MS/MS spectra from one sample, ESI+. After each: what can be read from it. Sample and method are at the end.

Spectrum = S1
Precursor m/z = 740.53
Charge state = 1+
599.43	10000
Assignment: Ion formula probably C41H75NO8P+. This scan alone may not settle the call. (p = 0.70). tR 46.5 min. Collision energy 35.

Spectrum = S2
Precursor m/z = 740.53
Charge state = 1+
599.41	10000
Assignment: Ion formula probably C41H75NO8P+. This scan alone may not settle the call. (p = 0.70). tR 46.6 min. Collision energy 35.

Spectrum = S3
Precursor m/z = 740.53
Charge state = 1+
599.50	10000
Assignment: Ion formula probably C41H75NO8P+. This scan alone may not settle the call. (p = 0.70). tR 46.3 min. Collision energy 35.

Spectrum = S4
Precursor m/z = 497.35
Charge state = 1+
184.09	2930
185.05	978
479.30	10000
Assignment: Ion formula probably C24H51NO7P+. What was isolated is the M+1 isotope of that ion. tR 43.1 min. Collision energy 35.

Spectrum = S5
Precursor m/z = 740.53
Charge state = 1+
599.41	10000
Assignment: Tentatively the lipid PE 34:1 (C39H76NO8P, [M+Na]+). Another ion of the same compound would help confirm this. (p = 0.55). tR 46.6 min. Collision energy 35.

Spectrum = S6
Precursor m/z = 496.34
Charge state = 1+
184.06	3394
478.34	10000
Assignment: Composition C24H51NO7P+; not identified further. This scan alone may not settle the call. tR 43.1 min. Collision energy 35.

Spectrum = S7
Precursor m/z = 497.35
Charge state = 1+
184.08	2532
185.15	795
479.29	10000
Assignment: Ion formula probably C24H51NO7P+. What was isolated is the M+1 isotope of that ion. tR 43.0 min. Collision energy 35.

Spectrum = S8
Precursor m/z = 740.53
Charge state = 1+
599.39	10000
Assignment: Tentatively the lipid PE 34:1 (C39H76NO8P, [M+Na]+). Another ion of the same compound would help confirm this. (p = 0.53). tR 46.6 min. Collision energy 35.

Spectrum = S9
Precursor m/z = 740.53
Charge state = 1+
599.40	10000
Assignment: Ion formula probably C41H75NO8P+. This scan alone may not settle the call. (p = 0.70). tR 46.4 min. Collision energy 35.

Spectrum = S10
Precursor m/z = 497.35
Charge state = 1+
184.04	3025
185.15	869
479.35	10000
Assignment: Ion formula probably C24H51NO7P+. What was isolated is the M+1 isotope of that ion. tR 43.0 min. Collision energy 35.

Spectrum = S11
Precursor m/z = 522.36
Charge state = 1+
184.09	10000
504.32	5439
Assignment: Ion formula probably C26H53NO7P+. This scan alone may not settle the call. (p = 0.70). tR 43.3 min. Collision energy 35.

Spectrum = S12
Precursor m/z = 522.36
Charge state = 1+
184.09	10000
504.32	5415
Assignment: Ion formula probably C26H53NO7P+. This scan alone may not settle the call. (p = 0.70). tR 43.3 min. Collision energy 35.

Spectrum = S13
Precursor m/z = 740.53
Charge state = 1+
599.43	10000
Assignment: Tentatively the lipid PE 34:1 (C39H76NO8P, [M+Na]+). Another ion of the same compound would help confirm this. (p = 0.55). tR 46.7 min. Collision energy 35.

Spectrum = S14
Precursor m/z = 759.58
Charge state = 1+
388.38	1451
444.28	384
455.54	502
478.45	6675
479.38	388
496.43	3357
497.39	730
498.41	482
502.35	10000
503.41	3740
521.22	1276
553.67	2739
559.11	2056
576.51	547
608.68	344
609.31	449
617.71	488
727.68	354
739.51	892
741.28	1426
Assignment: Ion formula probably C42H81NO8P+. tR 45.4 min. Collision energy 35.

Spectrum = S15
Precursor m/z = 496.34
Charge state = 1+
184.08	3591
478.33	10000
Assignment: Ion formula probably C24H51NO7P+. Class: Glycerophospholipids. This scan alone may not settle the call. (p = 0.85). tR 43.1 min. Collision energy 35.

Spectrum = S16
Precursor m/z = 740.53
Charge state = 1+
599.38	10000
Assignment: Ion formula probably C41H75NO8P+. This scan alone may not settle the call. tR 46.5 min. Collision energy 35.

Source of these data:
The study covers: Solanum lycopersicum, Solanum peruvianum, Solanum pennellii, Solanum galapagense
Acquired on: LTQ-FT (Thermo Fisher Scientific)
Sample: organism: Solanum lycopersicum; cultivar: Micro-Tom; tissue: fruit
Project: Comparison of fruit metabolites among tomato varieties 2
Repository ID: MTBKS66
